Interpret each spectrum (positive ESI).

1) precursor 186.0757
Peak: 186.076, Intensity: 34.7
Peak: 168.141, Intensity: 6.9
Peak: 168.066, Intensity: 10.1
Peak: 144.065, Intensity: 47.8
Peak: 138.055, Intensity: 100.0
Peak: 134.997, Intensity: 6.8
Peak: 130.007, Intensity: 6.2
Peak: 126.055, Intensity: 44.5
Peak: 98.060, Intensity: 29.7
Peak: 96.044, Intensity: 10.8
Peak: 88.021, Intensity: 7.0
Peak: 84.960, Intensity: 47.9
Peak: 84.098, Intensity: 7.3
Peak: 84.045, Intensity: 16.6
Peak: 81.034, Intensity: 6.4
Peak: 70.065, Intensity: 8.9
[M+H-2H2O]+ of C8H15NO6; best candidate, uncertain: N-acetylglucosamine, CC(=O)NC1C(O)OC(CO)C(O)C1O. Confidence 0.69. It comes off at 0.2 min.
Structure candidates, most likely first: N-acetylglucosamine, CC(=O)NC1C(O)OC(CO)C(O)C1O as [M+H-2H2O]+: 0.69; CC(=O)NC1C2OCC(O2)C(O)C1O as [M+H-H2O]+: 0.08; N-Acetyl-D-Mannosamine, CC(=O)NC(C=O)C(O)C(O)C(O)CO as [M+H-2H2O]+: 0.07; something else: 0.16
Peaks: m/z 186.076 C8H12NO4+ (precursor); m/z 168.066 C8H10NO3+ (H2O lost); m/z 144.065 C6H10NO3+ (C2H2O lost); m/z 138.055 C7H8NO2+ (CH4O2 lost); m/z 126.055 C6H8NO2+ (C2H4O2 lost); m/z 98.060 C5H8NO+ (C3H4O3 lost); m/z 96.044 C5H6NO+ (C3H6O3 lost); m/z 84.045 C4H6NO+; m/z 81.034 C5H5O+; m/z 70.065 C4H8N+

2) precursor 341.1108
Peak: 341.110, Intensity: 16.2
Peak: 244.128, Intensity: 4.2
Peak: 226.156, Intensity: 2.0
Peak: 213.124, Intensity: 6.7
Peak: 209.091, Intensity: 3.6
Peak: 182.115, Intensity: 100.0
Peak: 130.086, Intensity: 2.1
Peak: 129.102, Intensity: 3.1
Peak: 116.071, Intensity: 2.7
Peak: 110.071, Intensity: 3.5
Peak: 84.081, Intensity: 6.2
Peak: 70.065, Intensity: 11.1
Low-mass fragments fit 84.081 C5H10N+, 70.065 C4H8N+. It comes off at 0.3 min.

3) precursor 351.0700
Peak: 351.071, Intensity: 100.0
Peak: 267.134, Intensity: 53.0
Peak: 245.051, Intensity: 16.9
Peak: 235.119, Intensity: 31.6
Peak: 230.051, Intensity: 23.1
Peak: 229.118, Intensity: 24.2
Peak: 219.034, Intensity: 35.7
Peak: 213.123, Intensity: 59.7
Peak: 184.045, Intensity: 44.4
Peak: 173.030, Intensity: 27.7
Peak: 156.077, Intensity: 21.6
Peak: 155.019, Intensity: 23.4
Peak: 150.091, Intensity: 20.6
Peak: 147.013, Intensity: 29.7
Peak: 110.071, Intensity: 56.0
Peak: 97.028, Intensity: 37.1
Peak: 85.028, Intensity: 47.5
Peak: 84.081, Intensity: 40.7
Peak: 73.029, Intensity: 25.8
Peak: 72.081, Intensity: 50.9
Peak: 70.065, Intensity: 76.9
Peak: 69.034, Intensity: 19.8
Low-mass fragments fit 156.077 C6H10N3O2+, 150.091 C9H12NO+, 110.071 C5H8N3+, 97.028 C5H5O2+, 85.028 C4H5O2+, 84.081 C5H10N+, 73.029 C3H5O2+, 72.081 C4H10N+, 70.065 C4H8N+, 69.034 C4H5O+. Possible markers: 110.071 (histidine immonium), 84.081 (lysine or pipecolate immonium), 70.065 (proline immonium). It comes off at 0.3 min.

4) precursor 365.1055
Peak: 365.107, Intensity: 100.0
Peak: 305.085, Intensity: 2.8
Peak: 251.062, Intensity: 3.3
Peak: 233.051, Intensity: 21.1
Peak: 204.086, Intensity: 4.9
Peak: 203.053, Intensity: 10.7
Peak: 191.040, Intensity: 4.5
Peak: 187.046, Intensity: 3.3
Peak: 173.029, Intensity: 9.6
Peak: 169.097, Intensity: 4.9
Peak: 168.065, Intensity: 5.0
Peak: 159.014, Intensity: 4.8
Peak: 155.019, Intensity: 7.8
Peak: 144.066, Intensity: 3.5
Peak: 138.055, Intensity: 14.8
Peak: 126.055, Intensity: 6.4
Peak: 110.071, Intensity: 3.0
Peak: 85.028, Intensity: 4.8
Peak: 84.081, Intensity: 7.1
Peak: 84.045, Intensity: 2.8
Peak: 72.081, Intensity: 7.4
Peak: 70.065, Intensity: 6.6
Neutral losses: C2H4O2 to 305.085, C6H10O5 to 203.053. Low-mass fragments fit 169.097 C8H13N2O2+, 168.065 C8H10NO3+, 144.066 C6H10NO3+, 138.055 C7H8NO2+, 126.055 C6H8NO2+, 110.071 C5H8N3+, 85.028 C4H5O2+, 84.081 C5H10N+, 84.045 C4H6NO+, 72.081 C4H10N+, 70.065 C4H8N+. Possible markers: 84.081 (lysine or pipecolate immonium), 70.065 (proline immonium). It comes off at 0.3 min.

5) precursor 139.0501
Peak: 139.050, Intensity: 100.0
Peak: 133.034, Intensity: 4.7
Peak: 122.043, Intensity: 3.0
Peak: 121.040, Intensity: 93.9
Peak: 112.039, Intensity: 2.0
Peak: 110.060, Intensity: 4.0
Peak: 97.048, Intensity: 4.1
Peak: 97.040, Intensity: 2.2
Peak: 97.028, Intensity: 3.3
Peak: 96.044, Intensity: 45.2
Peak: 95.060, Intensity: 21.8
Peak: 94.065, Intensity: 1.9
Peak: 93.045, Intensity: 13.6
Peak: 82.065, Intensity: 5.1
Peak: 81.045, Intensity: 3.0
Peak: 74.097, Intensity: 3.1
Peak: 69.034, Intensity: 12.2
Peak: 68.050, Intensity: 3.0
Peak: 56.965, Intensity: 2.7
[M+H]+ of C6H6N2O2; best candidate, uncertain: Urocanic acid, O=C(O)C=Cc1cnc[nH]1. Confidence 0.67. It comes off at 0.3 min.
Structure candidates for C6H6N2O2 [M+H]+, most likely first: Urocanic acid, O=C(O)C=Cc1cnc[nH]1: 0.67; something else: 0.33
Peaks: m/z 139.050 C6H7N2O2+ (precursor); m/z 121.040 C6H5N2O+ (H2O lost); m/z 96.044 C5H6NO+ (HNCO lost); m/z 95.060 C5H7N2+ (CO2 lost); m/z 93.045 C5H5N2+ (CH2O2 lost); m/z 69.034 C4H5O+ (C2H2N2O lost)

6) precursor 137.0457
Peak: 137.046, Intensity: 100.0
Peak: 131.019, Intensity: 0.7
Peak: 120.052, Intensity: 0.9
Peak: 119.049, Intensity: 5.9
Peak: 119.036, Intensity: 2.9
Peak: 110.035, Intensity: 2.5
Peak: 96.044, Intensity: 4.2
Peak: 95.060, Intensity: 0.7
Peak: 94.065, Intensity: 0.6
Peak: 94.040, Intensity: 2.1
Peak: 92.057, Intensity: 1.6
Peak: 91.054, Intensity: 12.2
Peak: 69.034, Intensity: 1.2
The ion is C5H5N4O+. It comes off at 0.4 min.

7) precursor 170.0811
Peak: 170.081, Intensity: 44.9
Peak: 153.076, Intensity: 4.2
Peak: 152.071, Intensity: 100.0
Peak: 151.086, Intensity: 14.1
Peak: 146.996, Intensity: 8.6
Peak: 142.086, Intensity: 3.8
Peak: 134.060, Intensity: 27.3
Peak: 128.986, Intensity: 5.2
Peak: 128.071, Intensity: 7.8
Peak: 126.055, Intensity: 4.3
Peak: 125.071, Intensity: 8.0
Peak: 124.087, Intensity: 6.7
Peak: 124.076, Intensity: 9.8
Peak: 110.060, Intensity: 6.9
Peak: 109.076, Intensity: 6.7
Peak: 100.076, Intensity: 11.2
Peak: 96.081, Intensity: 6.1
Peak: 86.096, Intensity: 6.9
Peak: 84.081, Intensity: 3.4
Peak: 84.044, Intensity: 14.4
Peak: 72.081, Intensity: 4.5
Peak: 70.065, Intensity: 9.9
C8H12NO3+; most likely C8H11NO3 as [M+H]+. No structure assigned. This scan alone may not settle the call. Confidence 0.90. It comes off at 0.4 min.
Structure candidates for C8H11NO3 [M+H]+, most likely first: pyridoxine, Cc1ncc(CO)c(CO)c1O: 0.10; 1-[3,4-bis(hydroxymethyl)-1H-pyrrol-2-yl]ethanone, CC(=O)c1[nH]cc(CO)c1CO: 0.03; something else: 0.87
Peaks: m/z 170.081 C8H12NO3+ (precursor); m/z 152.071 C8H10NO2+ (H2O lost); m/z 134.060 C8H8NO+ (2 H2O lost); m/z 128.071 C6H10NO2+ (C2H2O lost); m/z 126.055 C6H8NO2+ (C2H4O lost); m/z 124.076 C7H10NO+ (CH2O2 lost); m/z 110.060 C6H8NO+ (C2H4O2 lost); m/z 100.076 C5H10NO+ (C3H2O2 lost); m/z 96.081 C6H10N+ (C2H2O3 lost); m/z 86.096 C5H12N+ (C3O3 lost); m/z 84.044 C4H6NO+ (C4H6O2 lost); m/z 72.081 C4H10N+ (C4H2O3 lost); m/z 70.065 C4H8N+

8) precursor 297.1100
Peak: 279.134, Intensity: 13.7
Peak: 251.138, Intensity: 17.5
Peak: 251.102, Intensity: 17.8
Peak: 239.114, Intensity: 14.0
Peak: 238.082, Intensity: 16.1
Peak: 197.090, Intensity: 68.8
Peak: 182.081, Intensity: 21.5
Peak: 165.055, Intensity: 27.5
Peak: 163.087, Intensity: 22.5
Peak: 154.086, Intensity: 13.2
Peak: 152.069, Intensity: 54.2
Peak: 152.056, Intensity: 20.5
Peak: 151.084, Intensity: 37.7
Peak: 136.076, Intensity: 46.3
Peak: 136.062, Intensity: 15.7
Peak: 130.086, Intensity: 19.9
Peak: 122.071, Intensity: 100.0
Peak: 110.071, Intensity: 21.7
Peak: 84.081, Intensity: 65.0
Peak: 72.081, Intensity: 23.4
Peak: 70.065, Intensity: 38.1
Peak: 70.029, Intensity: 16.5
Low-mass fragments fit 154.086 C8H12NO2+, 136.076 C8H10NO+, 136.062 C5H6N5+, 130.086 C6H12NO2+, 122.071 C6H8N3+, 110.071 C5H8N3+, 84.081 C5H10N+, 72.081 C4H10N+, 70.065 C4H8N+, 70.029 C3H4NO+. Possible markers: 136.076 (tyrosine immonium), 136.062 (protonated adenine), 110.071 (histidine immonium). It comes off at 0.5 min.

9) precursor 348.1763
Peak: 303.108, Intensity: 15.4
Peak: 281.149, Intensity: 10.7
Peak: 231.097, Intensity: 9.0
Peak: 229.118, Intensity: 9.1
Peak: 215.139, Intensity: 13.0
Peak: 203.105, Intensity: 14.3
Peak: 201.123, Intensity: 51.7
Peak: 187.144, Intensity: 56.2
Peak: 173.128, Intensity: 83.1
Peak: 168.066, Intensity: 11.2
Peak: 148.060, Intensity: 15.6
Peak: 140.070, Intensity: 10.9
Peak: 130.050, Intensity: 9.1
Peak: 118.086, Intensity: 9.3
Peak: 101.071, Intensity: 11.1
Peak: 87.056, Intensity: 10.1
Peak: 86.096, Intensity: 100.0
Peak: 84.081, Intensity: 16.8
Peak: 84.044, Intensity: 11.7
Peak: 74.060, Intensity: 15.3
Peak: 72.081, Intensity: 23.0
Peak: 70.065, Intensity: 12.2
C14H26N3O7+; most likely C14H25N3O7 as [M+H]+. No structure assigned. Class: Polypeptides. Confidence 0.95. It comes off at 0.5 min.
Structure candidates for C14H25N3O7 [M+H]+, most likely first: Leu-Ser-Glu, CC(C)CC(N)C(=O)NC(CO)C(=O)NC(CCC(=O)O)C(=O)O: 0.17; something else: 0.83
Peaks: m/z 231.097 C9H15N2O5+; m/z 229.118 C10H17N2O4+; m/z 215.139 C10H19N2O3+; m/z 203.105 C11H13N3O+•; m/z 201.123 C9H17N2O3+; m/z 187.144 C9H19N2O2+; m/z 173.128 C8H17N2O2+; m/z 168.066 C8H10NO3+; m/z 148.060 C5H10NO4+; m/z 140.070 C7H10NO2+; m/z 130.050 C5H8NO3+; m/z 118.086 C5H12NO2+; m/z 101.071 C4H9N2O+; m/z 87.056 C3H7N2O+; m/z 86.096 C5H12N+; m/z 84.081 C5H10N+; m/z 84.044 C4H6NO+; m/z 74.060 C3H8NO+; m/z 72.081 C4H10N+; m/z 70.065 C4H8N+

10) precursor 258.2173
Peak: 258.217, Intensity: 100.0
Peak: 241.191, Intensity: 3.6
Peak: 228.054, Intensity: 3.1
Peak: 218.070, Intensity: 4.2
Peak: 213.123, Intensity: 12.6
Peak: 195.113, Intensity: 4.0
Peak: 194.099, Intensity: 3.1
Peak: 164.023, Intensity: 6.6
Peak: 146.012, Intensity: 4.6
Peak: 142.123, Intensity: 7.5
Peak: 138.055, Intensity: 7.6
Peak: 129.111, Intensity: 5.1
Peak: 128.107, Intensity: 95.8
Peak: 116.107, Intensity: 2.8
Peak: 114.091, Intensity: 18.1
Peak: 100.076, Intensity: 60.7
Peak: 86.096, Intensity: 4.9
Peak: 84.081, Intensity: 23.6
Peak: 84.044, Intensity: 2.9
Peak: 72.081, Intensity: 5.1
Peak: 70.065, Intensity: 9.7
C13H28N3O2+; most likely C13H27N3O2 as [M+H]+. No structure assigned. Confidence 0.84. It comes off at 0.6 min.
Structure candidates for C13H27N3O2 [M+H]+, most likely first: CCCC(=O)NCCCCNCCCNC(C)=O (in silico): 0.12; CCCC(=O)NCCCNCCCCNC(C)=O (in silico): 0.07; something else: 0.81
Peaks: m/z 258.217 C13H28N3O2+ (precursor); m/z 142.123 C8H16NO+; m/z 138.055 C7H8NO2+; m/z 128.107 C7H14NO+; m/z 114.091 C6H12NO+; m/z 100.076 C5H10NO+; m/z 86.096 C5H12N+; m/z 84.081 C5H10N+; m/z 72.081 C4H10N+; m/z 70.065 C4H8N+

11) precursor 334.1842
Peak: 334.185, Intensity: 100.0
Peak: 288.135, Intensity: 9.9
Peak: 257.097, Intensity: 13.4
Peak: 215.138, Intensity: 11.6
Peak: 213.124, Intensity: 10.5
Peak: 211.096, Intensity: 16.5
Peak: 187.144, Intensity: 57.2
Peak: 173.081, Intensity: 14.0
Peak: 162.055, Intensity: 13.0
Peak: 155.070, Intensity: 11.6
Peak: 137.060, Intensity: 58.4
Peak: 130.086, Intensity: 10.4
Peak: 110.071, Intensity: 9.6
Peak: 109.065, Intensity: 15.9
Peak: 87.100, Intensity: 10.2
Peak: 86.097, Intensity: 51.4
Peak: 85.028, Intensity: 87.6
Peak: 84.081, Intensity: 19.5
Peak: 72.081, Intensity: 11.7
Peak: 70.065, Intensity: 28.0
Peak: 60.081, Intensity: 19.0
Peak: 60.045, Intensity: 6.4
Probably CAR 8:1;O3, C15H27NO7, as [M+H]+. Confidence 0.81. It comes off at 0.6 min.
Peaks: m/z 334.185 C15H28NO7+ (precursor); m/z 173.081 C8H13O4+; m/z 162.055 C9H8NO2+; m/z 155.070 C8H11O3+; m/z 137.060 C8H9O2+; m/z 130.086 C6H12NO2+; m/z 109.065 C7H9O+; m/z 86.097 C5H12N+; m/z 85.028 C4H5O2+; m/z 84.081 C5H10N+; m/z 72.081 C4H10N+; m/z 70.065 C4H8N+; m/z 60.081 C3H10N+; m/z 60.045 C2H6NO+

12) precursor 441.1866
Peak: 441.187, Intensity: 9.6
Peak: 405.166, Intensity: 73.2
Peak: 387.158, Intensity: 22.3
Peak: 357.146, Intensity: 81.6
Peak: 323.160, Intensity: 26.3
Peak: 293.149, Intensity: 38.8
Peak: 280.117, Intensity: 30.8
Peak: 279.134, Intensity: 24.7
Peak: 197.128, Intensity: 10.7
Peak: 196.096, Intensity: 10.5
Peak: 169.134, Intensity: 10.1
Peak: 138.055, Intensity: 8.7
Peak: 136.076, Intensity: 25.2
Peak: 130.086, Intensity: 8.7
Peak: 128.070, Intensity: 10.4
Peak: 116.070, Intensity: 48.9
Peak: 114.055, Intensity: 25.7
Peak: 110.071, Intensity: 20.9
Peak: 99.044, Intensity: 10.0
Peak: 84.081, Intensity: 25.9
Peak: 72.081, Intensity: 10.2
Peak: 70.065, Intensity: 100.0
Formula candidates: C20H29N2O9+, score 0.70; C21H25N6O5+, score 0.14. If right, neutral C20H28N2O9, [M+H]+. Under C20H29N2O9+: fragments: 405.166 C20H25N2O7+, 357.146 C19H21N2O5+, 323.160 C16H23N2O5+, 293.149 C15H21N2O4+, 280.117 C14H18NO5+, 279.134 C14H19N2O4+, 197.128 C10H17N2O2+, 196.096 C10H14NO3+, 169.134 C9H17N2O+, 138.055 C7H8NO2+, 136.076 C8H10NO+, 130.086 C6H12NO2+, 128.070 C6H10NO2+, 116.070 C5H10NO2+, 114.055 C5H8NO2+, 99.044 C5H7O2+, 84.081 C5H10N+, 72.081 C4H10N+, 70.065 C4H8N+. Neutral losses: 2 H2O to 405.166, C6H10O5 to 279.134. It comes off at 0.6 min.

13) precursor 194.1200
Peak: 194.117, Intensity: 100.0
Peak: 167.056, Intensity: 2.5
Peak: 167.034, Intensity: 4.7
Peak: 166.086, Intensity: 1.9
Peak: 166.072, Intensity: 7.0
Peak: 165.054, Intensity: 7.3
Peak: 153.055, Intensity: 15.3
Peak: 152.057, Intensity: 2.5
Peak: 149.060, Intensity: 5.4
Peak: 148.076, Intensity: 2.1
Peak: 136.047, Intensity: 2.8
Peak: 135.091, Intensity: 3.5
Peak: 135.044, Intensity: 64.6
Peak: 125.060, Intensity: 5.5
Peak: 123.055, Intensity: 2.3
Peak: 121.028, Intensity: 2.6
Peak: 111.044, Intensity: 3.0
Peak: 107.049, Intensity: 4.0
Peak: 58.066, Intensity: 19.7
Low-mass fragments fit 58.066 C3H8N+. It comes off at 0.6 min.

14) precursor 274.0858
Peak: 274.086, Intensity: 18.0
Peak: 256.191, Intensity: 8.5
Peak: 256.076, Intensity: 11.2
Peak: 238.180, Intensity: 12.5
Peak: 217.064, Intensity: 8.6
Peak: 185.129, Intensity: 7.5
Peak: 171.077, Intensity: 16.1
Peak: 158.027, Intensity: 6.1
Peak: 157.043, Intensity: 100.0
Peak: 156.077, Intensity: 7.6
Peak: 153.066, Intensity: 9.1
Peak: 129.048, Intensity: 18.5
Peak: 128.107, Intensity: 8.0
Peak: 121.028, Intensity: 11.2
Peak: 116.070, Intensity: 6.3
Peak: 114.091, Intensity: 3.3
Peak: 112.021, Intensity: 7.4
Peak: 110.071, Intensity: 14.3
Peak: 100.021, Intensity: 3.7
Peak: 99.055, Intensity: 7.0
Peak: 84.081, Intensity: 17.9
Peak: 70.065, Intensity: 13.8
Formula candidates: C10H16N3O4S+, score 0.40. Neutral losses: H2O to 256.076. Low-mass fragments fit 156.077 C6H10N3O2+, 153.066 C7H9N2O2+, 128.107 C7H14NO+, 116.070 C5H10NO2+, 110.071 C5H8N3+, 99.055 C4H7N2O+, 84.081 C5H10N+, 70.065 C4H8N+. Possible markers: 84.081 (lysine or pipecolate immonium). It comes off at 0.7 min.

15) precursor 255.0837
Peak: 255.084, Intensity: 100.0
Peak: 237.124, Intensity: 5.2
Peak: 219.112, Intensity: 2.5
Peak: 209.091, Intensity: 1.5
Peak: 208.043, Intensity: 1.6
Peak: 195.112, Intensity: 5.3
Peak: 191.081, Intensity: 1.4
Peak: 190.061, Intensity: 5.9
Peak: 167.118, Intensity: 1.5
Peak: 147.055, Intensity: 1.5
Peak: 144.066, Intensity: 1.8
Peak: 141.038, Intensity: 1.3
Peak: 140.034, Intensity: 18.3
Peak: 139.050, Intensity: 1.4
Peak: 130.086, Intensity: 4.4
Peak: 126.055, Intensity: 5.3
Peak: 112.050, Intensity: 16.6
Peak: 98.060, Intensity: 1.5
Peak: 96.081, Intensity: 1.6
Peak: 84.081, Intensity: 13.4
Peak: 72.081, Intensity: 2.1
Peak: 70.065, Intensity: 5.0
Low-mass fragments fit 144.066 C6H10NO3+, 139.050 C6H7N2O2+, 126.055 C6H8NO2+, 112.050 C4H6N3O+, 98.060 C5H8NO+, 96.081 C6H10N+, 84.081 C5H10N+, 72.081 C4H10N+, 70.065 C4H8N+. Possible markers: 84.081 (lysine or pipecolate immonium), 70.065 (proline immonium). It comes off at 0.8 min.

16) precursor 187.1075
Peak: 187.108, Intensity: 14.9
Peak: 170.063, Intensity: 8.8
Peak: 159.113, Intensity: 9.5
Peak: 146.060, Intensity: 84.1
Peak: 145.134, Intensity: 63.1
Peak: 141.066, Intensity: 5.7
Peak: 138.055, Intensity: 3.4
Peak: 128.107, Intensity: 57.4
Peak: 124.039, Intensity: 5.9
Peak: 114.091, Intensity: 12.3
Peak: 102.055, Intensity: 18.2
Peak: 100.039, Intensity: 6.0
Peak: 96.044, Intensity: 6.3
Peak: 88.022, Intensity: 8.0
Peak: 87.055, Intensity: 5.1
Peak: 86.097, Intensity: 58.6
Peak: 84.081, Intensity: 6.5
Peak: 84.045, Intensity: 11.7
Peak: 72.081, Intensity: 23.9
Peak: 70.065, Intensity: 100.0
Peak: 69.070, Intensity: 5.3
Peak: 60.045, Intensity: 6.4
Ion formula probably C8H15N2O3+. Confidence 0.69. It comes off at 0.8 min.
Peaks: m/z 187.108 C8H15N2O3+ (precursor); m/z 159.113 C7H15N2O2+ (CO lost); m/z 141.066 C6H9N2O2+ (C2H6O lost); m/z 128.107 C7H14NO+ (CHNO2 lost); m/z 124.039 C6H6NO2+ (C2H9NO lost); m/z 114.091 C6H12NO+ (C2H3NO2 lost); m/z 102.055 C4H8NO2+ (C4H7NO lost); m/z 100.039 C4H6NO2+ (C4H9NO lost); m/z 96.044 C5H6NO+ (C3H9NO2 lost); m/z 87.055 C3H7N2O+; m/z 86.097 C5H12N+; m/z 84.081 C5H10N+; m/z 84.045 C4H6NO+; m/z 72.081 C4H10N+; m/z 70.065 C4H8N+; m/z 69.070 C5H9+; m/z 60.045 C2H6NO+

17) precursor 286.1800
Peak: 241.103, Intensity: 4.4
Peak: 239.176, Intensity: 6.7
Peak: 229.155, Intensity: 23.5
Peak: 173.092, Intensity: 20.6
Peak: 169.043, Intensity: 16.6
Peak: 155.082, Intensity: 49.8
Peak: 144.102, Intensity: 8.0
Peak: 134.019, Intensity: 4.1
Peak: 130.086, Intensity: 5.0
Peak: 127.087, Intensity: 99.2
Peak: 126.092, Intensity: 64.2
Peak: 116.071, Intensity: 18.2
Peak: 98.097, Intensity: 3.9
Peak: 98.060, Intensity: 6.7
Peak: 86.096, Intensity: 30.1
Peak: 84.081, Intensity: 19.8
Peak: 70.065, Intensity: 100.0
Low-mass fragments fit 126.092 C7H12NO+, 116.071 C5H10NO2+, 98.060 C5H8NO+, 86.096 C5H12N+, 84.081 C5H10N+, 70.065 C4H8N+. Possible markers: 86.096 (leucine or isoleucine immonium), 84.081 (lysine or pipecolate immonium), 70.065 (proline immonium). It comes off at 1.1 min.

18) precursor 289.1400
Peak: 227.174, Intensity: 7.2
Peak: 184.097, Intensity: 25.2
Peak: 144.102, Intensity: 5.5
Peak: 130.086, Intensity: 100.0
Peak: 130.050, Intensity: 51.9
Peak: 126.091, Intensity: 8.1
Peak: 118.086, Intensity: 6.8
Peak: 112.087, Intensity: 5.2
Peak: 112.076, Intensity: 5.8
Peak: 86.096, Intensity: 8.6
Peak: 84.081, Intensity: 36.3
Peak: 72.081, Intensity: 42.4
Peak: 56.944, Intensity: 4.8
Low-mass fragments fit 144.102 C7H14NO2+, 130.086 C6H12NO2+, 130.050 C5H8NO3+, 126.091 C7H12NO+, 118.086 C5H12NO2+, 112.087 C5H10N3+, 112.076 C6H10NO+, 86.096 C5H12N+, 84.081 C5H10N+, 72.081 C4H10N+. Possible markers: 84.081 (lysine or pipecolate immonium). It comes off at 1.2 min.

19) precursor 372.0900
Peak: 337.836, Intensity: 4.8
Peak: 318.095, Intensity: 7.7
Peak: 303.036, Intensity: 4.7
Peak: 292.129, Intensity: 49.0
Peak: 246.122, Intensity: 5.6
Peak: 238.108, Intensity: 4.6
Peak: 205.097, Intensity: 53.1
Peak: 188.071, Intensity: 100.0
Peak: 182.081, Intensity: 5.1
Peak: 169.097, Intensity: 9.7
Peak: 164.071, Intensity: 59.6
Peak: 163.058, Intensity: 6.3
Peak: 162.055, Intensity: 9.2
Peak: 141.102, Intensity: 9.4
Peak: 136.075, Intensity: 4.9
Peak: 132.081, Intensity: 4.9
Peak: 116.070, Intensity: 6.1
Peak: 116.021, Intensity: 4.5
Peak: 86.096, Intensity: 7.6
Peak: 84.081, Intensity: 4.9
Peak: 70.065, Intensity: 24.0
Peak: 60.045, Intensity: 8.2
Low-mass fragments fit 169.097 C8H13N2O2+, 141.102 C7H13N2O+, 116.070 C5H10NO2+, 86.096 C5H12N+, 70.065 C4H8N+, 60.045 C2H6NO+. Possible markers: 70.065 (proline immonium). It comes off at 1.3 min.

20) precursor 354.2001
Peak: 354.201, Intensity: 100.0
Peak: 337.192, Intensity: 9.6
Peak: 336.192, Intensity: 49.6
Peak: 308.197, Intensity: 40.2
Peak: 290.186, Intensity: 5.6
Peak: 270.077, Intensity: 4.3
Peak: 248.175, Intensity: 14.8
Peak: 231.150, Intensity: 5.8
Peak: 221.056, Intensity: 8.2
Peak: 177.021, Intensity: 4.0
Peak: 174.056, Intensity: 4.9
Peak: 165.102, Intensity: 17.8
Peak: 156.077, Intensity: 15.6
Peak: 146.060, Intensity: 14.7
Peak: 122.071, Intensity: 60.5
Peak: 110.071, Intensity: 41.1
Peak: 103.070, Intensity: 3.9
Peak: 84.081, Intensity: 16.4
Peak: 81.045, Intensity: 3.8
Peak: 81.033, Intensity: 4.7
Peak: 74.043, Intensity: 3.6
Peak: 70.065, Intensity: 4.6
C17H28N3O5+; most likely C17H27N3O5 as [M+H]+. No structure assigned. Confidence 0.74. It comes off at 1.4 min.
Peaks: m/z 354.201 C17H28N3O5+ (precursor); m/z 336.192 C17H26N3O4+ (H2O lost); m/z 308.197 C16H26N3O3+ (CH2O2 lost); m/z 290.186 C16H24N3O2+ (CH2O2 + H2O lost); m/z 248.175 C14H22N3O+; m/z 231.150 C14H19N2O+; m/z 174.056 C10H8NO2+; m/z 165.102 C9H13N2O+; m/z 156.077 C6H10N3O2+; m/z 146.060 C9H8NO+; m/z 122.071 C6H8N3+; m/z 110.071 C5H8N3+; m/z 84.081 C5H10N+; m/z 81.045 C4H5N2+; m/z 81.033 C5H5O+; m/z 70.065 C4H8N+

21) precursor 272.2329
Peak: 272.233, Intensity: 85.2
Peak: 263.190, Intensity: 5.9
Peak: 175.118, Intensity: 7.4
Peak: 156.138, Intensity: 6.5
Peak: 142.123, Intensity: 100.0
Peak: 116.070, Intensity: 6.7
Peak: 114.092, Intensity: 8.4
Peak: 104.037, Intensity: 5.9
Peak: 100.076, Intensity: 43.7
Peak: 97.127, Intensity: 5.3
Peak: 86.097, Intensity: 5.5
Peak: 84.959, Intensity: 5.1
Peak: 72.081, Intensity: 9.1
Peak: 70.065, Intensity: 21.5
C14H30N3O2+; most likely C14H29N3O2 as [M+H]+. No structure assigned. Confidence 0.78. It comes off at 1.4 min.
Structure candidates for C14H29N3O2 [M+H]+, most likely first: CCCCC(=O)NCCCCNCCCNC(C)=O (in silico): 0.16; CCCCC(=O)NCCCNCCCCNC(C)=O (in silico): 0.05; something else: 0.79
Peaks: m/z 272.233 C14H30N3O2+ (precursor); m/z 156.138 C9H18NO+; m/z 142.123 C8H16NO+; m/z 116.070 C5H10NO2+; m/z 114.092 C6H12NO+; m/z 100.076 C5H10NO+; m/z 86.097 C5H12N+; m/z 72.081 C4H10N+; m/z 70.065 C4H8N+

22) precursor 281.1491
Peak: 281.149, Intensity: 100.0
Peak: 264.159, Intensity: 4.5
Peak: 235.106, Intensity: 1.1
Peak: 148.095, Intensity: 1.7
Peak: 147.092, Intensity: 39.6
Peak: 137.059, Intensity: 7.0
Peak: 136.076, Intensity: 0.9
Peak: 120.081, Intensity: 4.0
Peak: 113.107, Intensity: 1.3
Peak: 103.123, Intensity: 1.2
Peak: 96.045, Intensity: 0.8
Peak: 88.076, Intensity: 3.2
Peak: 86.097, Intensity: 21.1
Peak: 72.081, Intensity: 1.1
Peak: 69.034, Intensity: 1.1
Ion formula probably C14H21N2O4+. Confidence 0.76. It comes off at 1.4 min.
Structure candidates for C14H20N2O4 [M+H]+, most likely first: Cc1cc2ncn(CC(O)C(O)C(O)CO)c2cc1C (in silico): 0.13; something else: 0.87
Peaks: m/z 281.149 C14H21N2O4+ (precursor); m/z 147.092 C9H11N2+; m/z 137.059 C8H9O2+; m/z 120.081 C8H10N+; m/z 88.076 C4H10NO+; m/z 86.097 C5H12N+

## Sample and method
Organism or sample type: Homo sapiens
MS platform: Q Exactive
Preparation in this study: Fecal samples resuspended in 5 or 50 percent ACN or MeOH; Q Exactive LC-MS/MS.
Extract: 5% methanol
Material: feces
Study: Fecal characterization test dataset
